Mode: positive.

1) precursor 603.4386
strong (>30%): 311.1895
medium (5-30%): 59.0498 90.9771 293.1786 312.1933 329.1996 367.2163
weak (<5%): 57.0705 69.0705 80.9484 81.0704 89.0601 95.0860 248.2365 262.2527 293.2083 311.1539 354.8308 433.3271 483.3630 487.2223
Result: The ion is C35H64KO5+. Another ion of the same compound would help confirm this. Elutes at 4018 s.

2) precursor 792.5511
strong (>30%): 86.0970 [C5H12N+] 146.9818 [C2H5NaO4P+] 184.0734 609.4852
medium (5-30%): 95.0860 [C7H11+] 327.2896 [C20H39O3+] 504.3445 [C24H52NNaO6P+] 587.5041 610.4884
weak (<5%): 57.0707 [C4H9+] 67.0549 [C5H7+] 69.0703 71.0736 81.0706 83.0862 [C6H11+] 97.1017 104.1075 [C5H14NO+] 109.1014 125.0000 463.2233 476.3158 [C24H47NO6P+] 733.4763
Result: Best ion formula, uncertain: C43H80NNaO8P+. Likely class: Glycerophospholipids. (p = 0.58). Elutes at 4017 s.

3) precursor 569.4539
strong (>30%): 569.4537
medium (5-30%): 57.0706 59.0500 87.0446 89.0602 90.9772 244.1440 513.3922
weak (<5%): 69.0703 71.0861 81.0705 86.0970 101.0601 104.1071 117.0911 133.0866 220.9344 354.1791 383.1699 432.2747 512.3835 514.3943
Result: Precursor loses C4H8 to 513.3922. By mass alone: 133.0866 C6H13O3+, 117.0911 C6H13O2+, 104.1071 C5H14NO+, 101.0601 C5H9O2+, 89.0602 C4H9O2+, 87.0446 C4H7O2+, 86.0970 C5H12N+, 81.0705 C6H9+, 71.0861 C5H11+, 69.0703 C5H9+, 57.0706 C4H9+. Elutes at 4015 s.

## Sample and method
Species: Bathymodiolus puteoserpentis
Acquired on: Q Exactive
Preparation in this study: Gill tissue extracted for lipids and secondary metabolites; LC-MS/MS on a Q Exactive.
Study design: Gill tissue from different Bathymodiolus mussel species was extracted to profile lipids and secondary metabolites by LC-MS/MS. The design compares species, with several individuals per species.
Material: gill tissue
Project: Bathymodiolus comp
